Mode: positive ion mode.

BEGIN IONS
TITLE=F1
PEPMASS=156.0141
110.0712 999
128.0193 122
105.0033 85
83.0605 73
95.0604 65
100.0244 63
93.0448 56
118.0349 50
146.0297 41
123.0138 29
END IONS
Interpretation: Probably not a sample metabolite as such: magnesium adduct ion, MgC4H6NO4+. The spectrum may be mixed. tR 1.4 min. Energy setting: 25.

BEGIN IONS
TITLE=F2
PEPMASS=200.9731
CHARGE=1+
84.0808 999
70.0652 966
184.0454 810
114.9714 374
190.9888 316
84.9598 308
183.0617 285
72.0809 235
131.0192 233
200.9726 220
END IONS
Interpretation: No confident match or formula. tR 1.4 min. Energy setting: 25.

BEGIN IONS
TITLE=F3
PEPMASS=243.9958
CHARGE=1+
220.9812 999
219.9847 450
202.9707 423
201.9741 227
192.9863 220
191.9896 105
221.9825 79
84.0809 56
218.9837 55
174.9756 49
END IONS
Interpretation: Reads as inorganic or metal-containing ion. tR 1.4 min. Energy setting: 25.

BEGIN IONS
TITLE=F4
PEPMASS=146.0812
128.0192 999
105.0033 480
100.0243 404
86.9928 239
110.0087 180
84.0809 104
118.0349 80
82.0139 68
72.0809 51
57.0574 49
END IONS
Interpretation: Tentative composition C6H12NO3+. Some main peaks are unassigned, so the spectrum may be mixed. The spectrum may be mixed. tR 1.5 min. Energy setting: 25.

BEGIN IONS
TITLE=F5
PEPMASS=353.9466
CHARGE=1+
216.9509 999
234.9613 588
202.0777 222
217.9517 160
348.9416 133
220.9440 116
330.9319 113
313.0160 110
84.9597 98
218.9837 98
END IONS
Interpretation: Reads as inorganic or metal-containing ion. tR 1.5 min. Energy setting: 25.

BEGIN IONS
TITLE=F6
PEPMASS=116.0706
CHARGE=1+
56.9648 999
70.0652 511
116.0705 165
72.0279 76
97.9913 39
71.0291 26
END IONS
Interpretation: Ion C5H10NO2+, likely [M+H]+ of C5H9NO2; structure open. Some main peaks are unassigned, so the spectrum may be mixed. tR 1.5 min. Energy setting: 25.

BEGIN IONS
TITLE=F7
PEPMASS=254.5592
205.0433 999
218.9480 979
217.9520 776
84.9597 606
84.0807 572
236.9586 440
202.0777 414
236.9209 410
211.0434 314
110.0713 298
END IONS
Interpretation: Unknown. The spectrum may be mixed. tR 1.5 min. Energy setting: 25.

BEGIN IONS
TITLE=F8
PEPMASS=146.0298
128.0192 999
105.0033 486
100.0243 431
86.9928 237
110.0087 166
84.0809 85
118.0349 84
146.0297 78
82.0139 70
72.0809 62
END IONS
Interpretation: Probably not a sample metabolite as such: magnesium adduct ion, MgC3H8NO4+. The spectrum may be mixed. tR 1.5 min. Energy setting: 25.

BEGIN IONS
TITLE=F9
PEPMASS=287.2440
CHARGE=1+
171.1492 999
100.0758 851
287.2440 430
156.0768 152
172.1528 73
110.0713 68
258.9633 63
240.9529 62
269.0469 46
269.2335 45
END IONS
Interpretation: Likely N1,N12-Diacetylspermine, CC(=O)NCCCNCCCCNCCCNC(C)=O (C14H30N4O2, [M+H]+). The spectrum may be mixed. tR 1.5 min. Energy setting: 25.
Fragment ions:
287.2440 precursor
269.2335 C14H29N4O+
171.1492 C9H19N2O+
156.0768 C6H10N3O2+
110.0713 C5H8N3+
100.0758 C5H10NO+
Chance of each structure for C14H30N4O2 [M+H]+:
N1,N12-Diacetylspermine, CC(=O)NCCCNCCCCNCCCNC(C)=O 0.71
other 0.29

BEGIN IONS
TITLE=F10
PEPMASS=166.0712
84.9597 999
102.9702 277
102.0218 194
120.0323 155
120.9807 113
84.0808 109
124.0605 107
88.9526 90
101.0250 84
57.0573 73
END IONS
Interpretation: Neutral losses: C2H2O to 124.0605. tR 1.5 min. Energy setting: 25.

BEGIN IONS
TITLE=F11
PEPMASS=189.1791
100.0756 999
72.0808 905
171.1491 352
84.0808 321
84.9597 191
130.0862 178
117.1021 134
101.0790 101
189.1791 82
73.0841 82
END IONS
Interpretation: Likely N1-Acetylspermidine, CC(=O)NCCCNCCCCN (C9H21N3O, [M+H]+). Class: Carboximidic acids and derivatives. What was isolated is the M+1 isotope of that ion. The spectrum may be mixed. tR 1.5 min. Energy setting: 25.

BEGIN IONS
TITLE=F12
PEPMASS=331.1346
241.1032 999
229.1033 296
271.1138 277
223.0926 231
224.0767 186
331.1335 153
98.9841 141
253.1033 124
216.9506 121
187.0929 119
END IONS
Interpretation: Neutral losses: C2H4O2 to 271.1138. Tentative formulas, best first: C10H23N2O10+, score 0.20. tR 1.5 min. Energy setting: 25.

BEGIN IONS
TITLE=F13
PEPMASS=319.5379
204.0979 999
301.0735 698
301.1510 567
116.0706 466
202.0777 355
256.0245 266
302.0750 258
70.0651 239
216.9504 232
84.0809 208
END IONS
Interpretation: Fragments with one fitting formula: 116.0706 C5H10NO2+, 84.0809 C5H10N+, 70.0651 C4H8N+. Often a marker: 84.0809 (lysine or pipecolate immonium), 70.0651 (proline immonium); isomers are possible. The spectrum may be mixed. tR 1.5 min. Energy setting: 25.

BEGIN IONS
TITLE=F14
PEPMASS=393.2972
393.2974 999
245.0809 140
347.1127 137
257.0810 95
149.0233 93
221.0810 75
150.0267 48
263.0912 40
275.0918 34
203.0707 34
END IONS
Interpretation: Composition C22H42NaO4+; not identified further. This scan alone may not settle the call. tR 1.5 min. Energy setting: 25.

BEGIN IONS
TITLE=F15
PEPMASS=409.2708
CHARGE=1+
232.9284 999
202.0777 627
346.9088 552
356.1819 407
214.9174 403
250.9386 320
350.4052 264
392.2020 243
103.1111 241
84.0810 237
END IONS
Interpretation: Fragments with one fitting formula: 84.0810 C5H10N+. Often a marker: 84.0810 (lysine or pipecolate immonium); isomers are possible. tR 1.5 min. Energy setting: 25.

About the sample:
Sample origin: Homo sapiens
Mass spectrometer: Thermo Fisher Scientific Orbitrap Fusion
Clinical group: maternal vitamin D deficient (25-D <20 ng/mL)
Material: infant stool
Extract: methanol
Sample metadata: chromatography: Reversed phase; Phenomenex Luna C18 (100 mm x 1 mm, 3-micron, 100 angstrom Pore); vitamin d status: Low; sample source: Infant Stool MS Ionization
Data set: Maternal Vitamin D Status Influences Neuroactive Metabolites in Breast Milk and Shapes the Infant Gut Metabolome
